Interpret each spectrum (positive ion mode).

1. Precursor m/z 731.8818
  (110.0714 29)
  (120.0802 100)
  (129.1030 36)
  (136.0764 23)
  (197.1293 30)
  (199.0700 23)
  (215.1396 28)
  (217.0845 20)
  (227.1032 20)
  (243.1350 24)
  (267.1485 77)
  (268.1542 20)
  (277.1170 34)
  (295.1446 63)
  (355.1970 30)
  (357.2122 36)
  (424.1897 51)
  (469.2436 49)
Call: Low-mass fragments fit 136.0764 C8H10NO+, 129.1030 C6H13N2O+, 120.0802 C8H10N+. Commonly read as 136.0764 (tyrosine immonium), 120.0802 (phenylalanine immonium), though other structures fit. Formula: undetermined. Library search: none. It comes off at 2.0 min.

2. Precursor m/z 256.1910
  (84.0804 21) <C5H10N+>
  (86.0948 12)
  (96.0827 25)
  (110.0703 35)
  (110.0946 18)
  (120.0787 13)
  (122.0968 15) <C8H12N+>
  (124.1142 12)
  (130.0722 14)
  (137.0517 11)
  (176.0831 22)
  (178.1343 12) <C12H18O+•>
  (192.1777 13)
  (220.1691 100) <C14H22NO+ (loss of 2 H2O)>
  (221.1042 17)
  (238.1795 99) <C14H24NO2+ (loss of H2O)>
  (239.1855 12)
  (256.1908 70) <C14H26NO3+ (precursor)>
Call: Likely formula C14H25NO3 ([M+H]+, ion C14H26NO3+). Confidence 0.74. It comes off at 1.8 min.

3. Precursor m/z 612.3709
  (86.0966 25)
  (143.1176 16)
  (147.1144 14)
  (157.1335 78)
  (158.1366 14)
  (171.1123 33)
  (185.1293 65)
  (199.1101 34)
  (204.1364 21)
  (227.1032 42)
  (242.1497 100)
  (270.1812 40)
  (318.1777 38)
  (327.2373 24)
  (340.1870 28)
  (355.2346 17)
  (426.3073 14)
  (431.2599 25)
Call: Low-mass fragments fit 86.0966 C5H12N+. Commonly read as 86.0966 (leucine or isoleucine immonium), though other structures fit. Formula: undetermined. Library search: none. It comes off at 2.1 min.

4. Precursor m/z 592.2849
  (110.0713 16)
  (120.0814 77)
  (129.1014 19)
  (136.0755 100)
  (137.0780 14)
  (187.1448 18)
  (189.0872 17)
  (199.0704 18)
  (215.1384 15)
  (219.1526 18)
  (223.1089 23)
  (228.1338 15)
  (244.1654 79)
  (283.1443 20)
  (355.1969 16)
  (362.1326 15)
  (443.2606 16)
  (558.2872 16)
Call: Low-mass fragments fit 120.0814 C8H10N+. Commonly read as 120.0814 (phenylalanine immonium), though other structures fit. Formula: undetermined. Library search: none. It comes off at 1.9 min.

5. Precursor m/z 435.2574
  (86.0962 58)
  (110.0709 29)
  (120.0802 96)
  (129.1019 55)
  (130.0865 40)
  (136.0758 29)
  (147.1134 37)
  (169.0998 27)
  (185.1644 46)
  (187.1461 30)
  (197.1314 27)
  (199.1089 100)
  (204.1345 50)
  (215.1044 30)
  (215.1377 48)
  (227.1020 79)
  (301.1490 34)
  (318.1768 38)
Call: Low-mass fragments fit 136.0758 C8H10NO+, 130.0865 C6H12NO2+, 120.0802 C8H10N+, 86.0962 C5H12N+. Commonly read as 136.0758 (tyrosine immonium), 120.0802 (phenylalanine immonium), 86.0962 (leucine or isoleucine immonium), though other structures fit. Formula: undetermined. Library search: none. It comes off at 1.8 min.

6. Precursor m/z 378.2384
  (86.0971 10) <C5H12N+>
  (105.0582 11) <C7H7N+•>
  (110.0679 16)
  (119.0879 13)
  (120.0804 100) <C8H10N+>
  (131.0475 12) <C7H5N3+•>
  (166.0863 15) <C9H12NO2+>
  (166.1221 10) <C10H16NO+>
  (166.1617 10)
  (180.1010 28) <C10H14NO2+>
  (185.1671 37)
  (188.1097 12)
  (198.0847 12)
  (200.1287 18) <C10H18NO3+>
  (217.1371 14)
  (219.1509 13)
  (245.1302 10)
  (263.1427 14) <C19H19O+>
Call: Likely formula C20H31N3O4 ([M+H]+, ion C20H32N3O4+). Confidence 0.79. It comes off at 2.1 min.
Chance of each structure for C20H31N3O4 [M+H]+: Val-Leu-Phe, CC(C)CC(NC(=O)C(N)C(C)C)C(=O)NC(Cc1ccccc1)C(=O)O, p=10%; Val-Ile-Phe, CCC(C)C(NC(=O)C(N)C(C)C)C(=O)NC(Cc1ccccc1)C(=O)O, p=6%; Leu-Val-Phe, CC(C)CC(N)C(=O)NC(C(=O)NC(Cc1ccccc1)C(=O)O)C(C)C, p=4%; Phe-Val-Ile, CCC(C)C(NC(=O)C(NC(=O)C(N)Cc1ccccc1)C(C)C)C(=O)O, p=3%; other, p=77%

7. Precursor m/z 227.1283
  (79.0536 15) <C6H7+>
  (91.0550 19) <C7H7+>
  (93.0701 26) <C7H9+>
  (105.0694 17) <C8H9+>
  (107.0845 20) <C8H11+>
  (117.0704 14) <C9H9+>
  (119.0845 32) <C9H11+>
  (121.1005 100) <C9H13+>
  (122.1040 7)
  (129.0694 13) <C10H9+ (loss of C2H10O4)>
  (131.0857 26) <C10H11+ (loss of C2H8O4)>
  (135.0823 7)
  (135.1156 32) <C10H15+ (loss of C2H4O4)>
  (145.0999 22) <C11H13+ (loss of CH6O4)>
  (146.1042 9)
  (149.0958 24) <C10H13O+ (loss of C2H6O3)>
  (163.1124 24) <C11H15O+ (loss of CH2O2 + H2O)>
  (164.1172 7)
Call: Likely formula C12H18O4 ([M+H]+, ion C12H19O4+). Confidence 0.90. It comes off at 1.9 min.
Chance of each structure for C12H18O4 [M+H]+: 12-hydroxyjasmonic acid, O=C(O)CC1CCC(=O)C1CC=CCCO, p=16%; 5-[4-(5-oxooxolan-2-yl)butyl]oxolan-2-one, O=C1CCC(CCCCC2CCC(=O)O2)O1, p=10%; 3-(2-oxo-1-oxaspiro[4.5]decan-4-yl)propanoic acid, O=C(O)CCC1CC(=O)OC12CCCCC2, p=3%; other, p=71%

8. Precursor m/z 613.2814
  (126.0221 12) <C2H8NO3S+>
  (159.1154 6)
  (199.1492 7)
  (208.0624 10) <C7H14NO4S+>
  (209.1302 6) <C8H21N2O2S+>
  (227.1434 8) <C16H19O+>
  (295.2091 4)
  (319.2412 13)
  (320.2461 4)
  (337.2520 48)
  (338.2565 14)
  (462.2657 100)
  (463.2682 32)
  (464.2650 10)
  (480.2761 28)
  (481.2808 4)
  (498.2863 8)
  (499.2895 4)
Call: [M+NH4]+ of C26H45NO10S2; a weak lead is 3-Sulfocholyltaurine, CC(CCC(=O)NCCS(=O)(=O)O)C1CCC2C3C(O)CC4CC(OS(=O)(=O)O)CCC4(C)C3CC(O)C12C or something close to it. Confidence 0.52. It comes off at 2.1 min.
Chance of each structure for C26H45NO10S2 [M+NH4]+: 3-Sulfocholyltaurine, CC(CCC(=O)NCCS(=O)(=O)O)C1CCC2C3C(O)CC4CC(OS(=O)(=O)O)CCC4(C)C3CC(O)C12C, p=28%; CC(CCC(=O)NCCS(=O)(=O)O)C1CCC2C3C(OS(=O)(=O)O)CC4CC(O)CCC4(C)C3CC(O)C12C, p=14%; CC(CCC(=O)NCCS(=O)(=O)O)C1CCC2C3C(O)CC4CC(O)CCC4(C)C3CC(OS(=O)(=O)O)C12C (in silico), p=3%; other, p=55%

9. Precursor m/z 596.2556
  (126.0218 27) <C2H8NO3S+>
  (159.1173 11) <C12H15+>
  (185.1332 11) <C14H17+>
  (199.1487 15) <C15H19+>
  (208.0639 20) <C7H14NO4S+>
  (209.1319 23) <C16H17+>
  (213.1645 26) <C16H21+>
  (227.1427 27) <C16H19O+>
  (241.1571 15) <C17H21O+>
  (241.1952 11) <C18H25+>
  (319.2414 34) <C24H31+>
  (337.2516 80) <C24H33O+>
  (338.2547 25)
  (462.2655 100)
  (463.2690 37)
  (464.2676 12)
  (480.2747 13)
  (481.2824 11) <C23H45O8S+>
Call: [M+H]+ of C26H45NO10S2; a weak lead is 3-Sulfocholyltaurine, CC(CCC(=O)NCCS(=O)(=O)O)C1CCC2C3C(O)CC4CC(OS(=O)(=O)O)CCC4(C)C3CC(O)C12C or something close to it. Class: Steroids and steroid derivatives. Confidence 0.52. It comes off at 2.2 min.
Chance of each structure for C26H45NO10S2 [M+H]+: 3-Sulfocholyltaurine, CC(CCC(=O)NCCS(=O)(=O)O)C1CCC2C3C(O)CC4CC(OS(=O)(=O)O)CCC4(C)C3CC(O)C12C, p=40%; CC(CCC(=O)NCCS(=O)(=O)O)C1CCC2C3C(OS(=O)(=O)O)CC4CC(O)CCC4(C)C3CC(O)C12C, p=13%; CC(CCC(=O)NCCS(=O)(=O)O)C1CCC2C3C(OS(=O)(=O)O)C(O)C4CC(O)CCC4(C)C3CCC12C, p=6%; other, p=41%

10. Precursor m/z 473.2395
  (86.0955 16) <C5H12N+>
  (107.0517 10)
  (114.1022 46) <C5H12N3+>
  (120.0813 14) <C8H10N+>
  (130.0849 10)
  (131.1285 14) <C5H15N4+>
  (201.1235 13) <C9H17N2O3+>
  (223.0757 10) <C15H11O2+>
  (243.1323 14) <C11H19N2O4+>
  (255.1010 50) <C16H15O3+>
  (256.1037 15)
  (297.1120 100) <C18H17O4+>
  (298.1143 17)
  (315.1228 45) <C18H19O5+>
  (325.1071 12) <C19H17O5+>
  (414.1926 22) <C23H28NO6+ (loss of CH5N3)>
  (456.2108 13) <C24H30N3O6+ (loss of NH3)>
  (473.2375 88) <C24H33N4O6+ (precursor)>
Call: Ion formula probably C24H33N4O6+. Confidence 0.65. It comes off at 2.0 min.

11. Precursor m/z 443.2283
  (107.0485 14) <C7H7O+>
  (114.1025 72) <C5H12N3+>
  (131.1286 33) <C5H15N4+>
  (185.1642 14) <C10H21N2O+>
  (189.0553 12) <C11H9O3+>
  (199.1799 13) <C11H23N2O+>
  (225.0911 95) <C15H13O2+>
  (226.0954 16)
  (253.0860 18) <C16H13O3+>
  (260.1277 17) <C15H18NO3+>
  (267.1028 63) <C17H15O3+>
  (285.1125 42) <C17H17O4+>
  (286.1177 12)
  (295.0967 20) <C18H15O4+>
  (319.1758 12) <C16H23N4O3+>
  (384.1809 32) <C22H26NO5+ (loss of CH5N3)>
  (425.2165 14) <C23H29N4O4+ (loss of H2O)>
  (443.2283 100) <C23H31N4O5+ (precursor)>
Call: Likely formula C23H30N4O5 ([M+H]+, ion C23H31N4O5+). Confidence 0.89. It comes off at 2.0 min.

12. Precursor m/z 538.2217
  (110.0704 25) <C5H8N3+>
  (120.0801 27) <C8H10N+>
  (129.1021 27) <C6H13N2O+>
  (136.0751 29) <C8H10NO+>
  (156.0772 17) <C6H10N3O2+>
  (171.1119 15) <C8H15N2O2+>
  (206.1180 55) <C12H16NO2+>
  (221.1294 29) <C12H17N2O2+>
  (222.1128 61) <C12H16NO3+>
  (228.1069 17) <C7H18NO7+>
  (277.1196 15) <C11H21N2O4S+>
  (277.1913 34) <C16H25N2O2+>
  (293.1845 15) <C16H25N2O3+>
  (294.2183 26)
  (302.0656 20)
  (310.2117 16) <C16H28N3O3+>
  (458.2649 100) <C25H36N3O5+ (loss of SO3)>
  (459.2667 16)
Call: Likely formula C25H35N3O8S ([M+H]+, ion C25H36N3O8S+). This scan alone may not settle the call. Confidence 0.78. It comes off at 1.9 min.

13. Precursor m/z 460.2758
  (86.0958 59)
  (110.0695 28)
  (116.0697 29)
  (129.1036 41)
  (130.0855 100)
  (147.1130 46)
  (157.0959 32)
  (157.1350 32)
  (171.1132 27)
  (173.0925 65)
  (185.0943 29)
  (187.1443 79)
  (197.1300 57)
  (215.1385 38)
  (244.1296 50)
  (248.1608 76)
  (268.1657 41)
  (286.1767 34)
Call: Low-mass fragments fit 116.0697 C5H10NO2+, 86.0958 C5H12N+. Commonly read as 86.0958 (leucine or isoleucine immonium), though other structures fit. Formula: undetermined. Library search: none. It comes off at 1.8 min.

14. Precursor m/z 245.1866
  (79.0569 5)
  (85.0395 16) <C3H5N2O+>
  (86.0953 100) <C5H12N+>
  (87.1015 11)
  (91.0547 9) <C7H7+>
  (102.0966 6)
  (119.0665 6)
  (125.0581 5)
  (128.0609 5)
  (135.1020 5) <C6H15O3+>
  (140.1433 5) <C9H18N+>
  (143.0437 6)
  (143.0961 6)
  (145.0753 5)
  (151.0872 6)
  (161.0976 5)
  (173.1292 5) <C8H17N2O2+ (loss of C4H8O)>
  (184.1079 8)
Call: [M+H]+ of C12H24N2O3; a weak lead is Leucylleucine, CC(C)CC(N)C(=O)NC(CC(C)C)C(=O)O or something close to it. Class: Carboxylic acids and derivatives. Confidence 0.58. It comes off at 1.8 min.
Chance of each structure for C12H24N2O3 [M+H]+: Leucylleucine, CC(C)CC(N)C(=O)NC(CC(C)C)C(=O)O, p=17%; other, p=83%

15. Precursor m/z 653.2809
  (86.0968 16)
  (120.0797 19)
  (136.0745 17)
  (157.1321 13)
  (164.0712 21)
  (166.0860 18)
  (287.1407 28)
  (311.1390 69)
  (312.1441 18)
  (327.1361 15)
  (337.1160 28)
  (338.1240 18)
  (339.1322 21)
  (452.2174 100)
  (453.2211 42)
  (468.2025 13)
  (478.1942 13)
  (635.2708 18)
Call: Mass differences fit H2O to 635.2708. Low-mass fragments fit 86.0968 C5H12N+. Commonly read as 86.0968 (leucine or isoleucine immonium), though other structures fit. Formula: undetermined. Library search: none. It comes off at 1.9 min.

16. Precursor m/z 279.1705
  (86.0956 69) <C5H12N+>
  (103.0547 14) <C8H7+>
  (106.0674 14)
  (107.0474 20)
  (114.0625 13)
  (120.0809 100) <C8H10N+>
  (121.0867 15)
  (136.0737 13)
  (143.0602 12) <C9H7N2+>
  (146.0638 19)
  (149.1085 12)
  (151.0852 14) <C8H11N2O+>
  (176.0826 13) <C11H12O2+•>
  (178.0667 12)
  (178.0821 12)
  (183.0519 12)
  (216.0634 12)
  (222.0762 16)
Call: [M+H]+ of C15H22N2O3; a weak lead is H-Ile-Phe, CCC(C)C(N)C(=O)NC(Cc1ccccc1)C(=O)O or something close to it. Class: Carboxylic acids and derivatives. Confidence 0.57. It comes off at 1.9 min.
Chance of each structure for C15H22N2O3 [M+H]+: H-Leu-Phe-OH, CC(C)CC(N)C(=O)NC(Cc1ccccc1)C(=O)O, p=10%; H-Ile-Phe, CCC(C)C(N)C(=O)NC(Cc1ccccc1)C(=O)O, p=3%; other, p=87%

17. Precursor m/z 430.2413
  (84.0776 4)
  (86.0980 4)
  (99.0445 4) <C5H7O2+>
  (102.0903 9) <C5H12NO+>
  (110.0703 3)
  (115.0386 18) <C5H7O3+>
  (120.0830 7)
  (123.1154 10)
  (159.0651 29) <C7H11O4+>
  (160.0688 4)
  (176.0938 5)
  (216.1239 100) <C10H18NO4+>
  (217.1273 11)
  (242.1419 4)
  (243.1404 3)
  (263.1411 6)
  (273.1273 3)
  (430.2421 7) <C21H36NO8+ (precursor)>
Call: Ion formula probably C21H36NO8+. This scan alone may not settle the call. Confidence 0.54. It comes off at 2.1 min.

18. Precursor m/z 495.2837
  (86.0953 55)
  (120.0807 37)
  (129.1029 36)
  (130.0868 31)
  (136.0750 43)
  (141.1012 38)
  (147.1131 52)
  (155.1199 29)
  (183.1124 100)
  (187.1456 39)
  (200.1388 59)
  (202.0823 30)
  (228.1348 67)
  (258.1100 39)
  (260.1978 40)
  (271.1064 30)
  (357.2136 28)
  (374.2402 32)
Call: Low-mass fragments fit 130.0868 C6H12NO2+, 129.1029 C6H13N2O+, 120.0807 C8H10N+, 86.0953 C5H12N+. Commonly read as 120.0807 (phenylalanine immonium), 86.0953 (leucine or isoleucine immonium), though other structures fit. Formula: undetermined. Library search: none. It comes off at 1.8 min.

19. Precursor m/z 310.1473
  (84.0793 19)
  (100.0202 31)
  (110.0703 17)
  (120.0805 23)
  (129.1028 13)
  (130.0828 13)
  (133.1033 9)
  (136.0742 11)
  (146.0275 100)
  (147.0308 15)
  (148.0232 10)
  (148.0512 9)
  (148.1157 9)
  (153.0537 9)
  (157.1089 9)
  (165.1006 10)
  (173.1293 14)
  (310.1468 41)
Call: Ion formula probably C16H24NO3S+. This scan alone may not settle the call. It comes off at 1.8 min.

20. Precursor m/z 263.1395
  (84.0426 8)
  (84.0816 8) <C5H10N+>
  (93.0682 11)
  (103.0526 36)
  (105.0676 13)
  (110.0722 8)
  (116.0698 33) <C5H10NO2+>
  (117.0703 13)
  (120.0809 100) <C8H10N+>
  (121.0823 16)
  (130.0679 10)
  (131.0717 8)
  (137.0580 8)
  (138.0934 11)
  (162.0873 10)
  (176.1465 9)
  (194.0830 9)
  (225.1340 8)
Call: Likely formula C14H18N2O3 ([M+H]+, ion C14H19N2O3+). Confidence 0.80. It comes off at 1.9 min.

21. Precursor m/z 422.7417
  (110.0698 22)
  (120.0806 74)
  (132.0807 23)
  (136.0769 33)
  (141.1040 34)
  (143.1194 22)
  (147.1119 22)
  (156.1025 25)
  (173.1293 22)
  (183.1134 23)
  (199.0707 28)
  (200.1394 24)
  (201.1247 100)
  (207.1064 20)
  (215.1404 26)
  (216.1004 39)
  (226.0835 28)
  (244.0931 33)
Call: Low-mass fragments fit 156.1025 C8H14NO2+, 147.1119 C6H15N2O2+, 132.0807 C9H10N+, 120.0806 C8H10N+. Commonly read as 120.0806 (phenylalanine immonium), though other structures fit. Formula: undetermined. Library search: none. It comes off at 2.0 min.

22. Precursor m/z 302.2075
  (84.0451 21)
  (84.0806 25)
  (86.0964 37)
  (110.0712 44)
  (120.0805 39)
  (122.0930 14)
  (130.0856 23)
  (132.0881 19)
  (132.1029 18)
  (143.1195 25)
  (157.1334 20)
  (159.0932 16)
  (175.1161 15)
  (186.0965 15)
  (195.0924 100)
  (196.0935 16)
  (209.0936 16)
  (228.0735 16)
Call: Low-mass fragments fit 120.0805 C8H10N+, 86.0964 C5H12N+, 84.0806 C5H10N+, 84.0451 C4H6NO+. Commonly read as 120.0805 (phenylalanine immonium), 86.0964 (leucine or isoleucine immonium), 84.0806 (lysine or pipecolate immonium), though other structures fit. Formula: undetermined. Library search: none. It comes off at 1.8 min.

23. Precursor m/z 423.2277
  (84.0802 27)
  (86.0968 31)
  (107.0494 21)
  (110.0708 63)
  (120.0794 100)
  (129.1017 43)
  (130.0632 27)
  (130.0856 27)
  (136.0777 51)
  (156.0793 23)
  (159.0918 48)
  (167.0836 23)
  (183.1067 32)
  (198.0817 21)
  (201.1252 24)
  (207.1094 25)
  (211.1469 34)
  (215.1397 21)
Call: Low-mass fragments fit 110.0708 C5H8N3+, 107.0494 C7H7O+, 86.0968 C5H12N+, 84.0802 C5H10N+. Commonly read as 110.0708 (histidine immonium), 86.0968 (leucine or isoleucine immonium), 84.0802 (lysine or pipecolate immonium), though other structures fit. Formula: undetermined. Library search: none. It comes off at 1.9 min.

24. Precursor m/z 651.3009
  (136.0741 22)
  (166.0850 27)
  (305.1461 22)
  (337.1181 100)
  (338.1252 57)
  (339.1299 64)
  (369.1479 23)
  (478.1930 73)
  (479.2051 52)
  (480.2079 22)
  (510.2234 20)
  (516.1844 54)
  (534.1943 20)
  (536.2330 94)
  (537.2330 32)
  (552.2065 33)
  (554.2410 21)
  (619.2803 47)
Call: Formula: undetermined. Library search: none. It comes off at 2.1 min.

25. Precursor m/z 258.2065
  (81.0710 6)
  (105.0713 9)
  (106.0723 6)
  (109.0637 9) <C7H9O+>
  (110.0699 13)
  (120.0817 6)
  (121.1012 7) <C9H13+>
  (131.0869 6)
  (162.1025 6)
  (188.1067 5)
  (194.1134 7)
  (194.1903 5) <C13H24N+ (loss of CH2O2 + H2O)>
  (212.1698 6)
  (222.1855 64) <C14H24NO+ (loss of 2 H2O)>
  (223.1896 18)
  (240.1948 100) <C14H26NO2+ (loss of H2O)>
  (241.1956 12)
  (258.2056 40) <C14H28NO3+ (precursor)>
Call: Likely formula C14H27NO3 ([M+H]+, ion C14H28NO3+). Confidence 0.88. It comes off at 1.9 min.
Chance of each structure for C14H27NO3 [M+H]+: CC1NC(CCCCCCCC(=O)O)CCC1O, p=12%; other, p=88%

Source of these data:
Source: Mus musculus
Instrument: impact
This injection: genotype: ApoE knockout; material: feces
Title: ApoE-Knockout Mice Hypoxia Antibiotics
MassIVE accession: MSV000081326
